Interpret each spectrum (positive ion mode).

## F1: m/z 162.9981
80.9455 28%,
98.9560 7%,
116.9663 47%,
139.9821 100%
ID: Likely inorganic or metal-containing ion. It comes off at 0.8 min.

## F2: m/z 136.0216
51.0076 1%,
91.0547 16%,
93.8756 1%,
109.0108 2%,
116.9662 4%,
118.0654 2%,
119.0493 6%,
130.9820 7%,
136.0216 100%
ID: Ion formula probably C7H6NS+. It comes off at 0.7 min.

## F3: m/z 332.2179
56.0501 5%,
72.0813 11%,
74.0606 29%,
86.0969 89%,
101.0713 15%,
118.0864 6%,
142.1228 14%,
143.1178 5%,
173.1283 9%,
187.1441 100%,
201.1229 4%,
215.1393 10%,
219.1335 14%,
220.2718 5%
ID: Tentatively Ile-Thr-Val, CCC(C)C(N)C(=O)NC(C(=O)NC(C(=O)O)C(C)C)C(C)O or a related isomer (C15H29N3O5, [M+H]+). Class: Polypeptides. It comes off at 0.6 min.
Fragment ions: 56.0501 C3H6N+; 72.0813 C4H10N+; 74.0606 C3H8NO+; 86.0969 C5H12N+; 101.0713 C4H9N2O+; 118.0864 C5H12NO2+; 142.1228 C8H16NO+; 143.1178 C7H15N2O+; 173.1283 C8H17N2O2+; 187.1441 C9H19N2O2+; 201.1229 C9H17N2O3+; 215.1393 C10H19N2O3+; 219.1335 C9H19N2O4+
Chance of each structure for C15H29N3O5 [M+H]+: Ile-Thr-Val, CCC(C)C(N)C(=O)NC(C(=O)NC(C(=O)O)C(C)C)C(C)O (41%); Leu-Thr-Val, CC(C)CC(N)C(=O)NC(C(=O)NC(C(=O)O)C(C)C)C(C)O (7%); something else (52%)

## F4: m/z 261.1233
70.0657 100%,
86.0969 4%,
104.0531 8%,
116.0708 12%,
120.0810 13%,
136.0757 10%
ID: Tentatively cyclo(tyrosyl-prolyl), O=C1NC(Cc2ccc(O)cc2)C(=O)N2CCCC12 or a related isomer (C14H16N2O3, [M+H]+). Class: Carboxylic acids and derivatives. It comes off at 0.6 min.
Fragment ions: 70.0657 C4H8N+; 86.0969 C5H12N+; 116.0708 C5H10NO2+; 120.0810 C8H10N+; 136.0757 C8H10NO+
Chance of each structure for C14H16N2O3 [M+H]+: cyclo(tyrosyl-prolyl), O=C1NC(Cc2ccc(O)cc2)C(=O)N2CCCC12 (68%); cyclo(-L-Phe-D-6-Hyp), O=C1C(Cc2ccccc2)N=C(O)C2(O)CCCN12 (8%); 3S-hydroxylcyclo(S-Pro-S-Phe), O=C1NC(Cc2ccccc2)C(=O)N2C(O)CCC12 (7%); cyclo(Phe-4-Hyp), O=C1C(Cc2ccccc2)N=C(O)C2CC(O)CN12 (4%); something else (13%)

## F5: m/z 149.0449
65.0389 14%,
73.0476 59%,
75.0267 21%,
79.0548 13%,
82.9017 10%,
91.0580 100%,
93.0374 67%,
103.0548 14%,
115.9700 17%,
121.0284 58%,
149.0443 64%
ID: Low-mass fragments fit 79.0548 C6H7+. It comes off at 0.7 min.

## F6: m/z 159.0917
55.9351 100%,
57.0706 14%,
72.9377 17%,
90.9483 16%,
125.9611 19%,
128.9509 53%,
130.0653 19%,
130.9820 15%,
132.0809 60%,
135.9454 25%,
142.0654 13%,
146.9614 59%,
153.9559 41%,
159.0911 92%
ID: Likely inorganic or metal-containing ion. It comes off at 0.7 min.

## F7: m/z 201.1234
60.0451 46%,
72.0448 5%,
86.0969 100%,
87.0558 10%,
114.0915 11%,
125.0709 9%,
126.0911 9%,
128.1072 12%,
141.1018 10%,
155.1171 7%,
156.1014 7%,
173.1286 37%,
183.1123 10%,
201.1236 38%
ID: Ion C9H17N2O3+, likely [M+H]+ of C9H16N2O3; structure open. Class: Carboxylic acids and derivatives. It comes off at 0.6 min.
Fragment ions: 60.0451 C2H6NO+; 72.0448 C3H6NO+; 86.0969 C5H12N+; 87.0558 C3H7N2O+; 114.0915 C6H12NO+; 125.0709 C6H9N2O+; 126.0911 C7H12NO+; 128.1072 C7H14NO+; 141.1018 C7H13N2O+; 156.1014 C8H14NO2+; 173.1286 C8H17N2O2+; 183.1123 C9H15N2O2+; 201.1236 C9H17N2O3+ precursor
Chance of each structure: CC(C)CC1N=C(O)C(CO)N=C1O as [M+H]+ (30%); Cyclo-(Ile-Ser), CCC(C)C1NC(=O)C(CO)NC1=O as [M+H]+ (14%); Serylleucine, CC(C)CC(NC(=O)C(N)CO)C(=O)O as [M+H-H2O]+ (5%); something else (51%)

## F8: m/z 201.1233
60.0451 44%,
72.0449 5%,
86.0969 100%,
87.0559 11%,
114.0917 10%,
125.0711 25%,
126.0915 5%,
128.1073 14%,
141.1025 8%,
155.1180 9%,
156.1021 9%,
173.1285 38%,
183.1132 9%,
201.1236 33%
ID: Ion C9H17N2O3+, likely [M+H]+ of C9H16N2O3; structure open. Class: Carboxylic acids and derivatives. It comes off at 0.7 min.
Fragment ions: 60.0451 C2H6NO+; 72.0449 C3H6NO+; 86.0969 C5H12N+; 87.0559 C3H7N2O+; 114.0917 C6H12NO+; 125.0711 C6H9N2O+; 126.0915 C7H12NO+; 128.1073 C7H14NO+; 141.1025 C7H13N2O+; 155.1180 C8H15N2O+; 156.1021 C8H14NO2+; 173.1285 C8H17N2O2+; 183.1132 C9H15N2O2+; 201.1236 C9H17N2O3+ precursor
Chance of each structure: CC(C)CC1N=C(O)C(CO)N=C1O as [M+H]+ (30%); Cyclo-(Ile-Ser), CCC(C)C1NC(=O)C(CO)NC1=O as [M+H]+ (14%); Serylleucine, CC(C)CC(NC(=O)C(N)CO)C(=O)O as [M+H-H2O]+ (5%); something else (51%)

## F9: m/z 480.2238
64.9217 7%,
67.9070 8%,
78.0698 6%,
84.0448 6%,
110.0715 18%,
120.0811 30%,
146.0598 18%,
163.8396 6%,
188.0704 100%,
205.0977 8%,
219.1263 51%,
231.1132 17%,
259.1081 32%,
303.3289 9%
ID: Tentatively NC(=O)CCC(N)C(=O)NC(Cc1ccccc1)C(=O)NC(Cc1c[nH]c2ccccc12)C(=O)O or a related isomer (C25H29N5O5, [M+H]+). It comes off at 0.7 min.
Fragment ions: 84.0448 C4H6NO+; 110.0715 C5H8N3+; 120.0811 C8H10N+; 146.0598 C9H8NO+; 188.0704 C11H10NO2+; 205.0977 C11H13N2O2+; 219.1263 C13H17NO2+•; 231.1132 C13H15N2O2+; 259.1081 C14H15N2O3+
Chance of each structure: NC(=O)CCC(N)C(=O)NC(Cc1ccccc1)C(=O)NC(Cc1c[nH]c2ccccc12)C(=O)O as [M+H]+ (41%); O=C(CCC1NC(=O)C(Cc2ccccc2)NC1=O)NC(Cc1c[nH]c2ccccc12)C(=O)O as [M+NH4]+ (6%); something else (53%)

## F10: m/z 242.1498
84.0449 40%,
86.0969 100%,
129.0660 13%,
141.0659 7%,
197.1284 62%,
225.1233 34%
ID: Tentatively CC(C)CC1NC(=O)C(CCC(N)=O)NC1=O or a related isomer (C11H19N3O3, [M+H]+). Class: Carboxylic acids and derivatives. It comes off at 0.7 min.
Fragment ions: 84.0449 C4H6NO+; 86.0969 C5H12N+; 129.0660 C5H9N2O2+; 141.0659 C6H9N2O2+; 197.1284 C10H17N2O2+; 225.1233 C11H17N2O3+
Chance of each structure for C11H19N3O3 [M+H]+: CC(C)CC1NC(=O)C(CCC(N)=O)NC1=O (64%); 3-(5-butan-2-yl-3,6-dioxopiperazin-2-yl)propanamide, CCC(C)C1NC(=O)C(CCC(N)=O)NC1=O (in silico) (3%); something else (33%)

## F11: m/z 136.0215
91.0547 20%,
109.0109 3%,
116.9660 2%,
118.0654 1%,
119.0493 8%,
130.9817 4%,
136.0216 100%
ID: Ion formula probably C7H6NS+. It comes off at 0.8 min.

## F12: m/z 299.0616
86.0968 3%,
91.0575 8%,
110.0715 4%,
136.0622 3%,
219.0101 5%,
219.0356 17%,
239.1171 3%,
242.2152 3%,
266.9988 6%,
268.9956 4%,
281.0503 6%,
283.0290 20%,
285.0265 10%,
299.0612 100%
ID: Low-mass fragments fit 136.0622 C5H6N5+, 110.0715 C5H8N3+, 86.0968 C5H12N+. Often a marker: 136.0622 (protonated adenine), 110.0715 (histidine immonium), 86.0968 (leucine or isoleucine immonium); isomers are possible. It comes off at 0.7 min.

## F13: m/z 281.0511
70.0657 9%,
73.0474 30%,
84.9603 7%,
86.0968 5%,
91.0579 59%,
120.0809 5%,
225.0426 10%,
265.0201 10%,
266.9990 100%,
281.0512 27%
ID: Likely siloxane background ion. It comes off at 0.7 min.

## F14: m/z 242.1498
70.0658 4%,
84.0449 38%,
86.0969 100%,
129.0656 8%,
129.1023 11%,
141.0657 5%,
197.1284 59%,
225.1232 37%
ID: Tentatively CC(C)CC1NC(=O)C(CCC(N)=O)NC1=O or a related isomer (C11H19N3O3, [M+H]+). Class: Carboxylic acids and derivatives. It comes off at 0.8 min.
Fragment ions: 70.0658 C4H8N+; 84.0449 C4H6NO+; 86.0969 C5H12N+; 129.0656 C5H9N2O2+; 129.1023 C6H13N2O+; 141.0657 C6H9N2O2+; 197.1284 C10H17N2O2+; 225.1232 C11H17N2O3+
Chance of each structure for C11H19N3O3 [M+H]+: CC(C)CC1NC(=O)C(CCC(N)=O)NC1=O (63%); 3-(5-butan-2-yl-3,6-dioxopiperazin-2-yl)propanamide, CCC(C)C1NC(=O)C(CCC(N)=O)NC1=O (in silico) (3%); something else (34%)

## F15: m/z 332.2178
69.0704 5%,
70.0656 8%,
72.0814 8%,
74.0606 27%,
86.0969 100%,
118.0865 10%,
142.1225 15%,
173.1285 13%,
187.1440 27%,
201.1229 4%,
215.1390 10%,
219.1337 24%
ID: Tentatively Ile-Thr-Val, CCC(C)C(N)C(=O)NC(C(=O)NC(C(=O)O)C(C)C)C(C)O or a related isomer (C15H29N3O5, [M+H]+). Class: Polypeptides. It comes off at 0.8 min.
Fragment ions: 69.0704 C5H9+; 70.0656 C4H8N+; 72.0814 C4H10N+; 74.0606 C3H8NO+; 86.0969 C5H12N+; 118.0865 C5H12NO2+; 142.1225 C8H16NO+; 173.1285 C8H17N2O2+; 187.1440 C9H19N2O2+; 201.1229 C9H17N2O3+; 215.1390 C10H19N2O3+; 219.1337 C9H19N2O4+
Chance of each structure for C15H29N3O5 [M+H]+: Ile-Thr-Val, CCC(C)C(N)C(=O)NC(C(=O)NC(C(=O)O)C(C)C)C(C)O (41%); Leu-Thr-Val, CC(C)CC(N)C(=O)NC(C(=O)NC(C(=O)O)C(C)C)C(C)O (7%); something else (52%)

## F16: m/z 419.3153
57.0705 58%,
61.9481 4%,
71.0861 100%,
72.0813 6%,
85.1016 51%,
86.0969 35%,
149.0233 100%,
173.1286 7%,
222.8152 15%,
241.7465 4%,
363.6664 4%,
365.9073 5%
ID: Low-mass fragments fit 173.1286 C8H17N2O2+, 86.0969 C5H12N+, 85.1016 C6H13+, 72.0813 C4H10N+, 71.0861 C5H11+. Often a marker: 86.0969 (leucine or isoleucine immonium); isomers are possible. It comes off at 0.7 min.

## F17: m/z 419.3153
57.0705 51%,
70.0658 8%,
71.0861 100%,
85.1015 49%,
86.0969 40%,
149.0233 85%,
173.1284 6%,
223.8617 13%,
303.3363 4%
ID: Low-mass fragments fit 173.1284 C8H17N2O2+, 86.0969 C5H12N+, 85.1015 C6H13+, 71.0861 C5H11+. Often a marker: 86.0969 (leucine or isoleucine immonium); isomers are possible. It comes off at 0.8 min.

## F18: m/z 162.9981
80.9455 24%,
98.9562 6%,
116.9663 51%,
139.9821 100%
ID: Likely inorganic or metal-containing ion. It comes off at 0.8 min.

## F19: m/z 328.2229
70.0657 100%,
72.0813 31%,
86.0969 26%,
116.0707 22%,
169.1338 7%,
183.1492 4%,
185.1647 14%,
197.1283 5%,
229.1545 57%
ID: Tentatively Diprotin B, CC(C)CC(NC(=O)C1CCCN1C(=O)C(N)C(C)C)C(=O)O or a related isomer (C16H29N3O4, [M+H]+). Class: Carboxylic acids and derivatives. It comes off at 0.8 min.
Fragment ions: 70.0657 C4H8N+; 72.0813 C4H10N+; 86.0969 C5H12N+; 116.0707 C5H10NO2+; 169.1338 C9H17N2O+; 183.1492 C10H19N2O+; 185.1647 C10H21N2O+; 197.1283 C10H17N2O2+; 229.1545 C11H21N2O3+
Chance of each structure for C16H29N3O4 [M+H]+: Diprotin B, CC(C)CC(NC(=O)C1CCCN1C(=O)C(N)C(C)C)C(=O)O (30%); CCC(C)C(NC(=O)C1CCCN1C(=O)C(N)C(C)C)C(=O)O (11%); something else (59%)

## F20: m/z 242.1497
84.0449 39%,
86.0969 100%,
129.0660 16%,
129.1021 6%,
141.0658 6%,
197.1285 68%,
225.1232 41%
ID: Tentatively CC(C)CC1NC(=O)C(CCC(N)=O)NC1=O or a related isomer (C11H19N3O3, [M+H]+). Class: Carboxylic acids and derivatives. It comes off at 0.6 min.
Fragment ions: 84.0449 C4H6NO+; 86.0969 C5H12N+; 129.0660 C5H9N2O2+; 129.1021 C6H13N2O+; 141.0658 C6H9N2O2+; 197.1285 C10H17N2O2+; 225.1232 C11H17N2O3+
Chance of each structure for C11H19N3O3 [M+H]+: CC(C)CC1NC(=O)C(CCC(N)=O)NC1=O (64%); 3-(5-butan-2-yl-3,6-dioxopiperazin-2-yl)propanamide, CCC(C)C1NC(=O)C(CCC(N)=O)NC1=O (in silico) (3%); something else (33%)

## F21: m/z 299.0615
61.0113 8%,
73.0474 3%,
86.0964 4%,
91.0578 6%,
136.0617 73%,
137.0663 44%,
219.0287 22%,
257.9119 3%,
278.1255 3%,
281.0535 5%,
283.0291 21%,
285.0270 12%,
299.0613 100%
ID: Low-mass fragments fit 136.0617 C5H6N5+, 86.0964 C5H12N+. Often a marker: 136.0617 (protonated adenine); isomers are possible. It comes off at 0.7 min.

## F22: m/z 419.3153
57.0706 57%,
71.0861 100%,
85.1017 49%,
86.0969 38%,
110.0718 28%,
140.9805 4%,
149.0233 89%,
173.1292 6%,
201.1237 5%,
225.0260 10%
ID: Low-mass fragments fit 173.1292 C8H17N2O2+, 110.0718 C5H8N3+, 86.0969 C5H12N+, 85.1017 C6H13+, 71.0861 C5H11+. Often a marker: 110.0718 (histidine immonium), 86.0969 (leucine or isoleucine immonium); isomers are possible. It comes off at 0.7 min.

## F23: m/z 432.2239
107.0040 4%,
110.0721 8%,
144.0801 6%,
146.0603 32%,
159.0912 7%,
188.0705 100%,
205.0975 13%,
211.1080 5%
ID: Tentatively CC(C)CC(NC(=O)C(N)CC(N)=O)C(=O)NC(Cc1c[nH]c2ccccc12)C(=O)O or a related isomer (C21H29N5O5, [M+H]+). It comes off at 0.6 min.
Fragment ions: 110.0721 C5H8N3+; 144.0801 C10H10N+; 146.0603 C9H8NO+; 159.0912 C10H11N2+; 188.0705 C11H10NO2+; 205.0975 C11H13N2O2+; 211.1080 C10H15N2O3+
Chance of each structure for C21H29N5O5 [M+H]+: CC(C)CC(NC(=O)C(N)CC(N)=O)C(=O)NC(Cc1c[nH]c2ccccc12)C(=O)O (6%); CCC(C)C(NC(=O)C(N)CC(N)=O)C(=O)NC(Cc1c[nH]c2ccccc12)C(=O)O (6%); CC(C)CC(N)C(=O)NC(CC(N)=O)C(=O)NC(Cc1c[nH]c2ccccc12)C(=O)O (4%); something else (84%)

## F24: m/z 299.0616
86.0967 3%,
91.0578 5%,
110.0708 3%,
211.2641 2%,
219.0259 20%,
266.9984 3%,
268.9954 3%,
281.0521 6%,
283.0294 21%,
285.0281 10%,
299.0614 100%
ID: Likely metal adduct ion. It comes off at 0.8 min.

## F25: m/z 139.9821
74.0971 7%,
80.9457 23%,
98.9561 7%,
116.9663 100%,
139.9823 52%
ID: Likely inorganic or metal-containing ion. This scan alone may not settle the call. It comes off at 0.7 min.

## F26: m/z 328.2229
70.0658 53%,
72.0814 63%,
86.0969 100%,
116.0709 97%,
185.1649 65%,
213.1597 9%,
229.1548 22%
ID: Tentatively Leu-Val-Pro, CC(C)CC(N)C(=O)NC(C(=O)N1CCCC1C(=O)O)C(C)C or a related isomer (C16H29N3O4, [M+H]+). Class: Carboxylic acids and derivatives. It comes off at 0.7 min.
Fragment ions: 70.0658 C4H8N+; 72.0814 C4H10N+; 86.0969 C5H12N+; 116.0709 C5H10NO2+; 185.1649 C10H21N2O+; 213.1597 C11H21N2O2+; 229.1548 C11H21N2O3+
Chance of each structure for C16H29N3O4 [M+H]+: Ile-Val-Pro, CCC(C)C(N)C(=O)NC(C(=O)N1CCCC1C(=O)O)C(C)C (10%); Val-Ile-Pro, CCC(C)C(NC(=O)C(N)C(C)C)C(=O)N1CCCC1C(=O)O (8%); Leu-Val-Pro, CC(C)CC(N)C(=O)NC(C(=O)N1CCCC1C(=O)O)C(C)C (6%); Val-Leu-Pro, CC(C)CC(NC(=O)C(N)C(C)C)C(=O)N1CCCC1C(=O)O (4%); something else (72%)

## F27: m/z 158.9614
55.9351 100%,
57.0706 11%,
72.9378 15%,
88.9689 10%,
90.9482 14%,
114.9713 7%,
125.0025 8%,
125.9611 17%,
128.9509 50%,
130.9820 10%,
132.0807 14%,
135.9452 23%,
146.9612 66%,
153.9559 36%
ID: Likely inorganic or metal-containing ion. It comes off at 0.8 min.

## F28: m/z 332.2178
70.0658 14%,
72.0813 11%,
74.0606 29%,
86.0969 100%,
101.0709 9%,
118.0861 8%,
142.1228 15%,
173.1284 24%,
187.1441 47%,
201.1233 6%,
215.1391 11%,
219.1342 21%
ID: Tentatively Ile-Thr-Val, CCC(C)C(N)C(=O)NC(C(=O)NC(C(=O)O)C(C)C)C(C)O or a related isomer (C15H29N3O5, [M+H]+). Class: Polypeptides. It comes off at 0.7 min.
Fragment ions: 70.0658 C4H8N+; 72.0813 C4H10N+; 74.0606 C3H8NO+; 86.0969 C5H12N+; 101.0709 C4H9N2O+; 118.0861 C5H12NO2+; 142.1228 C8H16NO+; 173.1284 C8H17N2O2+; 187.1441 C9H19N2O2+; 201.1233 C9H17N2O3+; 215.1391 C10H19N2O3+; 219.1342 C9H19N2O4+
Chance of each structure for C15H29N3O5 [M+H]+: Ile-Thr-Val, CCC(C)C(N)C(=O)NC(C(=O)NC(C(=O)O)C(C)C)C(C)O (41%); Leu-Thr-Val, CC(C)CC(N)C(=O)NC(C(=O)NC(C(=O)O)C(C)C)C(C)O (7%); something else (52%)

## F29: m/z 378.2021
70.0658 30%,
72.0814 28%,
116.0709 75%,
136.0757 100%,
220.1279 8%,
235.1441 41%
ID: Tentatively Tyr-Val-Pro, CC(C)C(NC(=O)C(N)Cc1ccc(O)cc1)C(=O)N1CCCC1C(=O)O or a related isomer (C19H27N3O5, [M+H]+). Class: Carboxylic acids and derivatives. It comes off at 0.7 min.
Fragment ions: 70.0658 C4H8N+; 72.0814 C4H10N+; 116.0709 C5H10NO2+; 136.0757 C8H10NO+; 235.1441 C13H19N2O2+
Chance of each structure for C19H27N3O5 [M+H]+: Val-Tyr-Pro, CC(C)C(N)C(=O)NC(Cc1ccc(O)cc1)C(=O)N1CCCC1C(=O)O (27%); Tyr-Val-Pro, CC(C)C(NC(=O)C(N)Cc1ccc(O)cc1)C(=O)N1CCCC1C(=O)O (20%); something else (53%)

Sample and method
Organisms in the study include: Botrytis cinerea, Bacillus subtilis
Instrument: Q Exactive HF
Preparation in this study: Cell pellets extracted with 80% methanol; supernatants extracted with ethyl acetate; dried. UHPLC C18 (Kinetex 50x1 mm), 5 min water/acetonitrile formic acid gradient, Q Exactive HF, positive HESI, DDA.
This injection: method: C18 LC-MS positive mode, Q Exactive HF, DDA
Data set: Botrytis-Bacillus - Interaction
MassIVE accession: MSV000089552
